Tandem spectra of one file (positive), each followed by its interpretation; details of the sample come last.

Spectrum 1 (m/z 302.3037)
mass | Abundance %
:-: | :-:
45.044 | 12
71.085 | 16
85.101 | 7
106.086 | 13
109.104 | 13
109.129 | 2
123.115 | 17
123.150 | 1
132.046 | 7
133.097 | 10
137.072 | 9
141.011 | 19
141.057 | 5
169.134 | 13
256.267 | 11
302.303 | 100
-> By mass alone: 106.086 C4H12NO2+, 85.101 C6H13+, 71.085 C5H11+.

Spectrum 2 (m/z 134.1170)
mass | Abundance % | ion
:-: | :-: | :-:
44.050 | 10 | C2H6N+
45.035 | 17 | C2H5O+
46.037 | 18 | 
64.927 | 12 | 
86.097 | 100 | C5H12N+
90.092 | 10 | C4H12NO+
93.044 | 4 | 
106.068 | 9 | 
116.055 | 8 | 
116.076 | 1 | 
134.117 | 9 | precursor
-> Likely formula C6H15NO2 ([M+H]+, ion C6H16NO2+).

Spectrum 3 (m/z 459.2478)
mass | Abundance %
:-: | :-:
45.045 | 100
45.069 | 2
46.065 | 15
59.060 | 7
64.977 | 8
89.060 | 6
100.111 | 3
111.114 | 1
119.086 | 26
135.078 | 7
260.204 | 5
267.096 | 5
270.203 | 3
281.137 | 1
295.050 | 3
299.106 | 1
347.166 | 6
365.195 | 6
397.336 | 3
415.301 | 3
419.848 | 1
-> By mass alone: 119.086 C9H11+, 89.060 C4H9O2+, 59.060 C2H7N2+, 46.065 C2H8N+.

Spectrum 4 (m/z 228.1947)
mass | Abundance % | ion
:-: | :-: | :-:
55.054 | 82 | C4H7+
57.033 | 84 | C3H5O+
57.057 | 4 | 
67.053 | 63 | C5H7+
69.071 | 67 | C5H9+
81.070 | 100 | C6H9+
83.082 | 30 | 
95.084 | 80 | C7H11+
96.088 | 13 | 
97.100 | 30 | C7H13+
107.086 | 48 | C8H11+
107.133 | 2 | 
109.100 | 25 | C8H13+
146.118 | 47 | C7H16NO2+
147.117 | 92 | C11H15+
183.155 | 77 | 
228.198 | 53 | precursor
-> Likely formula C13H25NO2 ([M+H]+, ion C13H26NO2+).
Ranked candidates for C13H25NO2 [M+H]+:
- 13-aminotridec-7-enoic acid, NCCCCCC=CCCCCCC(=O)O, p=14%
- other, p=86%

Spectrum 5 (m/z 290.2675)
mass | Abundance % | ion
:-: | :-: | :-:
43.054 | 17 | C3H7+
45.035 | 12 | C2H5O+
56.049 | 6 | C3H6N+
57.069 | 5 | C4H9+
58.065 | 21 | C3H8N+
60.042 | 17 | 
74.060 | 13 | C3H8NO+
85.045 | 6 | 
88.078 | 14 | 
104.068 | 11 | 
105.078 | 9 | 
109.064 | 9 | C7H9O+
114.074 | 8 | 
116.888 | 9 | 
117.069 | 14 | 
122.078 | 11 | 
242.247 | 89 | C15H32NO+
248.143 | 11 | 
254.244 | 17 | 
272.116 | 5 | 
272.237 | 6 | 
290.267 | 100 | precursor
-> Ion formula probably C16H36NO3+.

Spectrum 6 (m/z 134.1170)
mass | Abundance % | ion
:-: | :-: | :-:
46.036 | 9 | 
57.933 | 6 | 
64.927 | 11 | 
86.097 | 100 | C5H12N+
91.053 | 3 | 
92.932 | 6 | 
106.064 | 13 | 
107.059 | 15 | 
116.107 | 18 | C6H14NO+
116.143 | 1 | 
-> Ion formula probably C6H16NO2+. This spectrum alone may not be enough to confirm it.

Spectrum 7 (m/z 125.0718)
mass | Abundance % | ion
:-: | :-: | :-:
42.034 | 75 | C2H4N+
43.017 | 19 | C2H3O+
43.038 | 13 | 
43.054 | 6 | C3H7+
55.019 | 15 | C3H3O+
56.057 | 10 | 
77.040 | 8 | 
80.048 | 11 | C5H6N+
84.044 | 100 | C4H6NO+
97.007 | 4 | 
107.058 | 8 | 
108.043 | 10 | C6H6NO+
125.071 | 30 | precursor
-> Ion formula probably C6H9N2O+. A better scan would help confirm this.

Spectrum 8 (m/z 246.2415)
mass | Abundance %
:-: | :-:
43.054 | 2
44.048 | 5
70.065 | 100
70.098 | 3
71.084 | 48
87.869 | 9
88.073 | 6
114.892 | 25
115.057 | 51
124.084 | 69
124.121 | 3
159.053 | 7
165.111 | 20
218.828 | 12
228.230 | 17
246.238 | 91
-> Precursor loses H2O to 228.230. By mass alone: 71.084 C5H11+.

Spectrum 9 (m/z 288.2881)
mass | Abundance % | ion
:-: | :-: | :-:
43.054 | 4 | C3H7+
45.046 | 14 | 
57.034 | 2 | C3H5O+
57.069 | 10 | C4H9+
70.067 | 2 | 
71.086 | 15 | C5H11+
73.028 | 15 | C3H5O2+
85.102 | 22 | C6H13+
88.075 | 12 | C4H10NO+
106.086 | 46 | C4H12NO2+
106.968 | 6 | 
116.066 | 4 | 
148.110 | 5 | 
201.122 | 4 | 
243.137 | 1 | 
269.887 | 2 | 
283.861 | 2 | 
288.289 | 100 | precursor
-> The ion is C17H38NO2+.
Ranked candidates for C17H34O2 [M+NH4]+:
- Methyl hexadecanoate, CCCCCCCCCCCCCCCC(=O)OC, p=30%
- FA 17:0, CCCCCCCCCCCCCCCCC(=O)O, p=7%
- other, p=63%

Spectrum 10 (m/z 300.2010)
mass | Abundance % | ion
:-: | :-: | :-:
45.034 | 91 | C2H5O+
72.043 | 4 | 
81.069 | 1 | 
87.044 | 10 | C4H7O2+
89.059 | 100 | C4H9O2+ (*CCOCCO)
104.071 | 3 | 
124.076 | 2 | 
133.082 | 14 | 
135.109 | 2 | 
140.144 | 9 | 
173.131 | 4 | 
177.111 | 17 | 
178.114 | 5 | 
192.178 | 2 | 
210.186 | 16 | 
210.227 | 1 | 
238.178 | 10 | 
240.269 | 3 | 
283.172 | 2 | 
-> [M+NH4]+ of C12H26O7, probably Hexaethylene glycol, OCCOCCOCCOCCOCCOCCO.
Ranked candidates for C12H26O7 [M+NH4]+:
- Hexaethylene glycol, OCCOCCOCCOCCOCCOCCO, p=88%
- other, p=12%

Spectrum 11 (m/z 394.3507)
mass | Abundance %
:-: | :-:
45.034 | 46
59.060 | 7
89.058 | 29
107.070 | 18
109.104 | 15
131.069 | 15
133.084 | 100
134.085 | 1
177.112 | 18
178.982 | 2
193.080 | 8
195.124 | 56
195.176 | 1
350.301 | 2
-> By mass alone: 107.070 C4H11O3+, 89.058 C4H9O2+, 59.060 C2H7N2+, 45.034 C2H5O+. Commonly read as 89.058 (polyethylene glycol unit), though other structures fit.

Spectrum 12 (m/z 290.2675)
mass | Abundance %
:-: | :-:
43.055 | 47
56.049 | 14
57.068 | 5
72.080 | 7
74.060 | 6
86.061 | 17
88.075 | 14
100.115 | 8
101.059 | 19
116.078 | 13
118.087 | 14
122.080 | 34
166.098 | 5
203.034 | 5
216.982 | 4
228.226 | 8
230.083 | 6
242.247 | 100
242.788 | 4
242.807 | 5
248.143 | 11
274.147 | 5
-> Tentative formulas, best first: C16H36NO3+ 0.48. By mass alone: 122.080 C4H12NO3+, 118.087 C5H12NO2+, 88.075 C4H10NO+, 86.061 C4H8NO+, 74.060 C3H8NO+, 72.080 C4H10N+, 56.049 C3H6N+, 43.055 C3H7+.

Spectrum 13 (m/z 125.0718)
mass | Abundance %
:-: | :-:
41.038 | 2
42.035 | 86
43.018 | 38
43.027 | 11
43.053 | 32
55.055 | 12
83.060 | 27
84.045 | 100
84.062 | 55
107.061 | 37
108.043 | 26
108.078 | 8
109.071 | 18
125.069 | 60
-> Precursor loses H2O to 107.061. By mass alone: 84.045 C4H6NO+, 55.055 C4H7+, 43.053 C3H7+, 43.018 C2H3O+, 42.035 C2H4N+. Commonly read as 84.045 (glutamate or glutamine fragment), though other structures fit.

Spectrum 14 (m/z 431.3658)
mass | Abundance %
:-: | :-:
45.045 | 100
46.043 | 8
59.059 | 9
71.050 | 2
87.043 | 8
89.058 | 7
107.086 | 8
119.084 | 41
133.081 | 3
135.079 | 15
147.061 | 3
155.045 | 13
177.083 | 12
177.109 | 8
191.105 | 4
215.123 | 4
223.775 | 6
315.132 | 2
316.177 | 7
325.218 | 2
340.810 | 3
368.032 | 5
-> By mass alone: 107.086 C8H11+, 89.058 C4H9O2+, 87.043 C4H7O2+, 59.059 C2H7N2+.

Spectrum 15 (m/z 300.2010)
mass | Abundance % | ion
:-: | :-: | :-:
45.034 | 100 | C2H5O+
72.045 | 9 | 
89.060 | 88 | C4H9O2+ (*CCOCCO)
97.101 | 8 | C7H13+
99.045 | 16 | C5H7O2+
102.091 | 17 | 
102.128 | 1 | 
115.055 | 7 | C9H7+
131.072 | 7 | 
133.085 | 36 | C6H13O3+ (*CCOCCOCCO)
161.099 | 6 | 
192.172 | 11 | 
192.206 | 1 | 
210.182 | 1 | 
239.143 | 3 | 
256.205 | 3 | 
257.098 | 10 | 
282.263 | 3 | 
283.176 | 9 | C12H27O7+
-> [M+NH4]+ of C12H26O7, probably Hexaethylene glycol, OCCOCCOCCOCCOCCOCCO.
Ranked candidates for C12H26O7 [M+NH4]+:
- Hexaethylene glycol, OCCOCCOCCOCCOCCOCCO, p=88%
- other, p=12%

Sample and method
Organism or sample type: Homo sapiens
Instrument: 6545 Q-TOF LC/MS
Project: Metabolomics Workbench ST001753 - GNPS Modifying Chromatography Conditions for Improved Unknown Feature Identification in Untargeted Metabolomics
